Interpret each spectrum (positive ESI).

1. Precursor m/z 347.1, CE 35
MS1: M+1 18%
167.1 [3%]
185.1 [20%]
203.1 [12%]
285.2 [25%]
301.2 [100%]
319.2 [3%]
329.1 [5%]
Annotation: Composition C13H24NaO9+; not identified further. A better scan would help confirm this. tR 1177 s.

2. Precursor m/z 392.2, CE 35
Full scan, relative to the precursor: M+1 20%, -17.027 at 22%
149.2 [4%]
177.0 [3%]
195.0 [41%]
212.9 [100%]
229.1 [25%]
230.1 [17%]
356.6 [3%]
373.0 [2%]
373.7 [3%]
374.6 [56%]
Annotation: Best ion formula, uncertain: C16H26NO10+. This spectrum alone may not be enough to confirm it. tR 1067 s.

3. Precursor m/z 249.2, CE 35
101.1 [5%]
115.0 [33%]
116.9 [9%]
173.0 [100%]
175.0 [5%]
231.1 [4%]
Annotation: Best ion formula, uncertain: C13H29O4+. This spectrum alone may not be enough to confirm it. The spectrum may be mixed. tR 2568 s.

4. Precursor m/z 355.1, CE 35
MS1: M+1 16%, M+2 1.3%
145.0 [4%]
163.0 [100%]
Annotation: Composition C16H19O9+; not identified further. A better scan would help confirm this. tR 1452 s.

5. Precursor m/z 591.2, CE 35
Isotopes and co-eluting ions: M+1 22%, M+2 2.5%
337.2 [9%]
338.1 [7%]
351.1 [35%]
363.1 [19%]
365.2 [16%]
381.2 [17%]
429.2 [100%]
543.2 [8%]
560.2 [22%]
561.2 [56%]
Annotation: Best ion formula, uncertain: C27H36NaO13+. This spectrum alone may not be enough to confirm it. Estimated probability 0.71. tR 1714 s.

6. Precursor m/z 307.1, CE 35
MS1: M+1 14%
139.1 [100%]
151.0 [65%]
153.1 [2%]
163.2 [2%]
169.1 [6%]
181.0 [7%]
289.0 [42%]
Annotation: Best ion formula, uncertain: C15H15O7+. This spectrum alone may not be enough to confirm it. tR 1160 s.

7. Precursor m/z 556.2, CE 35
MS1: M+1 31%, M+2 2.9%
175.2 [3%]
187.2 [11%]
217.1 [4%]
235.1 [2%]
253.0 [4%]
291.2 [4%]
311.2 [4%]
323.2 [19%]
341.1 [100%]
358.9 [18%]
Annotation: Best ion formula, uncertain: C26H38NO12+. This spectrum alone may not be enough to confirm it. Estimated probability 0.70. tR 1488 s.

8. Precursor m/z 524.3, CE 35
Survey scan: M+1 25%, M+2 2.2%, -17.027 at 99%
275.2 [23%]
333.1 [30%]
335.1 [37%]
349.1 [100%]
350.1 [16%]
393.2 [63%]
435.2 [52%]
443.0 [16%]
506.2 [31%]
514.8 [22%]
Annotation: Best ion formula, uncertain: C25H42N5O7+. This spectrum alone may not be enough to confirm it. tR 1873 s.

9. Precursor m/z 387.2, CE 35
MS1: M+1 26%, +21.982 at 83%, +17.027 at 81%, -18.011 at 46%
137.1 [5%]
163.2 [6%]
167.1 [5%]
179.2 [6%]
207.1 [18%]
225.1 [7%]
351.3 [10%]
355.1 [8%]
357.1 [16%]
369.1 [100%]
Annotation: Best ion formula, uncertain: C18H27O9+. This spectrum alone may not be enough to confirm it. tR 1891 s.

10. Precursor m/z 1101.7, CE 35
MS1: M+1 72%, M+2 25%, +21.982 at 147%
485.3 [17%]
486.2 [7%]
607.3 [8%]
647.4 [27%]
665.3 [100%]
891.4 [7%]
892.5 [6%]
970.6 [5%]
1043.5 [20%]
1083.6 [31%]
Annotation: [M+H]+ of C60H92N8O11; a weak lead is Aureobasidin A, CCC(C)C1NC(=O)C2CCCN2C(=O)C(Cc2ccccc2)N(C)C(=O)C(Cc2ccccc2)NC(=O)C(C(C)C)N(C)C(=O)C(C(C)CC)OC(=O)C(C(C)(C)O)N(C)C(=O)C(CC(C)C)NC(=O)C(C(C)C)N(C)C1=O or something close to it. A better scan would help confirm this. Estimated probability 0.52. tR 3069 s.
Structure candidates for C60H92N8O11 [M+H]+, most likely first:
  Aureobasidin A, CCC(C)C1NC(=O)C2CCCN2C(=O)C(Cc2ccccc2)N(C)C(=O)C(Cc2ccccc2)NC(=O)C(C(C)C)N(C)C(=O)C(C(C)CC)OC(=O)C(C(C)(C)O)N(C)C(=O)C(CC(C)C)NC(=O)C(C(C)C)N(C)C1=O: 0.52
  CCC(C)C1OC(=O)C(C(C)(C)O)N(C)C(=O)C(CC(C)C)NC(=O)C(C(C)C)N(C)C(=O)C(CC(C)C)NC(=O)C2CCCN2C(=O)C(Cc2ccccc2)N(C)C(=O)C(Cc2ccccc2)NC(=O)C(C(C)C)N(C)C1=O: 0.03
  none of these: 0.45

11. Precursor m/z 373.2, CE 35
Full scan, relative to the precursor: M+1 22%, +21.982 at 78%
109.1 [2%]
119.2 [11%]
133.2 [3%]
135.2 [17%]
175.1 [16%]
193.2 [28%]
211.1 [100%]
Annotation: Best ion formula, uncertain: C19H33O7+. This spectrum alone may not be enough to confirm it. tR 2032 s.

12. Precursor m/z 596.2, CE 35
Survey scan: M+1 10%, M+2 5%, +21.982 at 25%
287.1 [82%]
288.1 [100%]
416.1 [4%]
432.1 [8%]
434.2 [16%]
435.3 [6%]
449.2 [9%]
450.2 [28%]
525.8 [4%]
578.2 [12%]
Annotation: Best ion formula, uncertain: C27H31O15+. The selected precursor is its M+1 isotope peak. tR 1947 s.

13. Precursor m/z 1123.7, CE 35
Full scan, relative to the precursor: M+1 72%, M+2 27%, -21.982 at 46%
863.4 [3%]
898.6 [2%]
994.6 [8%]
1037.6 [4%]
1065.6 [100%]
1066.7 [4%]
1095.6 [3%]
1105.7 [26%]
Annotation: Likely Aureobasidin A, CCC(C)C1NC(=O)C2CCCN2C(=O)C(Cc2ccccc2)N(C)C(=O)C(Cc2ccccc2)NC(=O)C(C(C)C)N(C)C(=O)C(C(C)CC)OC(=O)C(C(C)(C)O)N(C)C(=O)C(CC(C)C)NC(=O)C(C(C)C)N(C)C1=O or a close isomer (C60H92N8O11, [M+Na]+). Another ion of the same compound would help confirm this. Estimated probability 0.73. tR 3044 s.

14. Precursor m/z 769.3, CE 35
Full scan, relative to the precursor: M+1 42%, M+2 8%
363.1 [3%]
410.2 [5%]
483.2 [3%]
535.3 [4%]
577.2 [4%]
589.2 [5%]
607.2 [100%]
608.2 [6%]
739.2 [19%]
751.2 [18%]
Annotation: Best ion formula, uncertain: C37H46NaO16+. This spectrum alone may not be enough to confirm it. Estimated probability 0.63. tR 2014 s.

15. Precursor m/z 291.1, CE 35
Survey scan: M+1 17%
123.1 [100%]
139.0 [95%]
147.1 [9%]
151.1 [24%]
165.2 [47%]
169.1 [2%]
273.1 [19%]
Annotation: Best ion formula, uncertain: C15H15O6+. This spectrum alone may not be enough to confirm it. tR 1581 s.

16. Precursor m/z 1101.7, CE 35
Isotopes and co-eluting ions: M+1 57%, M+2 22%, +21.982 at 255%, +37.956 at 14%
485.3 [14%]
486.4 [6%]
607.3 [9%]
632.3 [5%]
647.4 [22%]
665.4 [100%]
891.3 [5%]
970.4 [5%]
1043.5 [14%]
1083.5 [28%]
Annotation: [M+H]+ of C60H92N8O11; a weak lead is Aureobasidin A, CCC(C)C1NC(=O)C2CCCN2C(=O)C(Cc2ccccc2)N(C)C(=O)C(Cc2ccccc2)NC(=O)C(C(C)C)N(C)C(=O)C(C(C)CC)OC(=O)C(C(C)(C)O)N(C)C(=O)C(CC(C)C)NC(=O)C(C(C)C)N(C)C1=O or something close to it. Likely class: Peptidomimetics. A better scan would help confirm this. Estimated probability 0.52. tR 3232 s.
Structure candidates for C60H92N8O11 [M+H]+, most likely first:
  Aureobasidin A, CCC(C)C1NC(=O)C2CCCN2C(=O)C(Cc2ccccc2)N(C)C(=O)C(Cc2ccccc2)NC(=O)C(C(C)C)N(C)C(=O)C(C(C)CC)OC(=O)C(C(C)(C)O)N(C)C(=O)C(CC(C)C)NC(=O)C(C(C)C)N(C)C1=O: 0.52
  CCC(C)C1OC(=O)C(C(C)(C)O)N(C)C(=O)C(CC(C)C)NC(=O)C(C(C)C)N(C)C(=O)C(CC(C)C)NC(=O)C2CCCN2C(=O)C(Cc2ccccc2)N(C)C(=O)C(Cc2ccccc2)NC(=O)C(C(C)C)N(C)C1=O: 0.09
  CCC(C)C1NC(=O)C2CCCN2C(=O)C(Cc2ccccc2)N(C)C(=O)C(Cc2ccccc2)NC(=O)C(C(C)C)N(C)C(=O)C(C(C)CC)OC(=O)C(C(O)CC)N(C)C(=O)C(CC(C)C)NC(=O)C(C(C)C)N(C)C1=O: 0.05
  CCC(C)C1N=C(O)C2CCCN2C(=O)C(C(O)c2ccccc2)N(C)C(=O)C(Cc2ccccc2)N=C(O)C(C(C)C)N(C)C(=O)C(C(C)CC)OC(=O)C(C(C)C)N(C)C(=O)C(CC(C)C)N=C(O)C(C(C)C)N(C)C1=O: 0.04
  CCC(C)C1NC(=O)C2CCCN2C(=O)C(Cc2ccccc2)N(C)C(=O)C(Cc2ccccc2)NC(=O)C(C(C)C)N(C)C(=O)C(C(C)CC)OC(=O)C(C(C)(C)O)N(C)C(=O)C(C(C)CC)NC(=O)C(C(C)C)N(C)C1=O: 0.03
  none of these: 0.27

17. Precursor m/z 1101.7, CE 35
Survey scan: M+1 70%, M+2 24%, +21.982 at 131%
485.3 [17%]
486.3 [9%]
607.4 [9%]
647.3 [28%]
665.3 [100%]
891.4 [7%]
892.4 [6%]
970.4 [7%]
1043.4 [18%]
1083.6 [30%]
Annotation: [M+H]+ of C60H92N8O11; a weak lead is Aureobasidin A, CCC(C)C1NC(=O)C2CCCN2C(=O)C(Cc2ccccc2)N(C)C(=O)C(Cc2ccccc2)NC(=O)C(C(C)C)N(C)C(=O)C(C(C)CC)OC(=O)C(C(C)(C)O)N(C)C(=O)C(CC(C)C)NC(=O)C(C(C)C)N(C)C1=O or something close to it. A better scan would help confirm this. Estimated probability 0.52. tR 3030 s.
Structure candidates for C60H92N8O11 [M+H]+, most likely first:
  Aureobasidin A, CCC(C)C1NC(=O)C2CCCN2C(=O)C(Cc2ccccc2)N(C)C(=O)C(Cc2ccccc2)NC(=O)C(C(C)C)N(C)C(=O)C(C(C)CC)OC(=O)C(C(C)(C)O)N(C)C(=O)C(CC(C)C)NC(=O)C(C(C)C)N(C)C1=O: 0.52
  CCC(C)C1OC(=O)C(C(C)(C)O)N(C)C(=O)C(CC(C)C)NC(=O)C(C(C)C)N(C)C(=O)C(CC(C)C)NC(=O)C2CCCN2C(=O)C(Cc2ccccc2)N(C)C(=O)C(Cc2ccccc2)NC(=O)C(C(C)C)N(C)C1=O: 0.11
  CCC(C)C1N=C(O)C2CCCN2C(=O)C(C(O)c2ccccc2)N(C)C(=O)C(Cc2ccccc2)N=C(O)C(C(C)C)N(C)C(=O)C(C(C)CC)OC(=O)C(C(C)C)N(C)C(=O)C(CC(C)C)N=C(O)C(C(C)C)N(C)C1=O: 0.07
  CCC(C)C1NC(=O)C2CCCN2C(=O)C(Cc2ccccc2)N(C)C(=O)C(Cc2ccccc2)NC(=O)C(C(C)C)N(C)C(=O)C(C(C)CC)OC(=O)C(C(O)CC)N(C)C(=O)C(CC(C)C)NC(=O)C(C(C)C)N(C)C1=O: 0.05
  CCC(C)C1NC(=O)C2CCCN2C(=O)C(Cc2ccccc2)N(C)C(=O)C(Cc2ccccc2)NC(=O)C(C(C)C)N(C)C(=O)C(C(C)CC)OC(=O)C(C(C)CO)N(C)C(=O)C(CC(C)C)NC(=O)C(C(C)C)N(C)C1=O: 0.05
  none of these: 0.20

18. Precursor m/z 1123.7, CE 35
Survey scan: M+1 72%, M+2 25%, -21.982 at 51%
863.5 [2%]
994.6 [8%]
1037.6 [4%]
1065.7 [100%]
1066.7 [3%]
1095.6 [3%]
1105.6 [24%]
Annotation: Best ion formula, uncertain: C60H92N8NaO11+. Another ion of the same compound would help confirm this. tR 3115 s.

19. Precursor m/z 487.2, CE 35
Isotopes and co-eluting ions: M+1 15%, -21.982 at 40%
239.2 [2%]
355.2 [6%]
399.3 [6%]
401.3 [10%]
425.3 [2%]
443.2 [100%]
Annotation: Best ion formula, uncertain: C21H36NaO11+. This spectrum alone may not be enough to confirm it. tR 2360 s.

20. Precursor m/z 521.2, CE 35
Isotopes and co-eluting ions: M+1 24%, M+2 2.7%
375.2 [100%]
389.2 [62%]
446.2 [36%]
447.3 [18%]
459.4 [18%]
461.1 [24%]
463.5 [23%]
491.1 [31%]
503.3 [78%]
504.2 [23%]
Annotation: Best ion formula, uncertain: C26H33O11+. This spectrum alone may not be enough to confirm it. tR 1529 s.

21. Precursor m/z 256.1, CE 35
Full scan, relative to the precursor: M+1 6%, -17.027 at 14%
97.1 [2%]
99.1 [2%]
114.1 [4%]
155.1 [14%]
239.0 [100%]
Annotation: Best ion formula, uncertain: C9H22NO7+. This spectrum alone may not be enough to confirm it. tR 587 s.

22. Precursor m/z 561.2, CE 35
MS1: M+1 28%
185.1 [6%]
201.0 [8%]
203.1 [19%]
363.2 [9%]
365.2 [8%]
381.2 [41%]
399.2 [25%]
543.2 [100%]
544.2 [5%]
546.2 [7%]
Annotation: Best ion formula, uncertain: C26H34NaO12+. This spectrum alone may not be enough to confirm it. tR 1672 s.

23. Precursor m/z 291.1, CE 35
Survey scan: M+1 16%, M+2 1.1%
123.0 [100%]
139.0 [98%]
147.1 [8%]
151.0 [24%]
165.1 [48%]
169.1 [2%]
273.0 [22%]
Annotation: [M+H]+ of C15H14O6; a weak lead is epicatechin, Oc1cc(O)c2c(c1)OC(c1ccc(O)c(O)c1)C(O)C2 or something close to it. This spectrum alone may not be enough to confirm it. Estimated probability 0.53. tR 1444 s.
Structure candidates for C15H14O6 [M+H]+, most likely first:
  epicatechin, Oc1cc(O)c2c(c1)OC(c1ccc(O)c(O)c1)C(O)C2: 0.35
  Oc1cc(O)c(CC2OC2c2ccc(O)c(O)c2)c(O)c1: 0.05
  none of these: 0.60

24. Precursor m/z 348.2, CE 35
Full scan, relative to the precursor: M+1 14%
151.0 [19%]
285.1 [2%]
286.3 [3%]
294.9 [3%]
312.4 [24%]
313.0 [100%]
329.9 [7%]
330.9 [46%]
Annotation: Best ion formula, uncertain: C15H26NO8+. This spectrum alone may not be enough to confirm it. tR 1342 s.

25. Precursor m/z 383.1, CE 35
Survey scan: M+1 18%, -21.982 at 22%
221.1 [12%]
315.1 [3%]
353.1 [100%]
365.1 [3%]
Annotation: Best ion formula, uncertain: C16H24NaO9+. This spectrum alone may not be enough to confirm it. tR 1052 s.

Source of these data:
Source given for the study: Eucommia ulmoides
Instrument: LTQ-FT (Thermo Fisher Scientific)
This injection: tissue: leaf; organism: Eucommia ulmoides; isolate: KDRI2022_SE33_EU0001
Data set: Eucommia ulmoides leaf metabolite analysis
Repository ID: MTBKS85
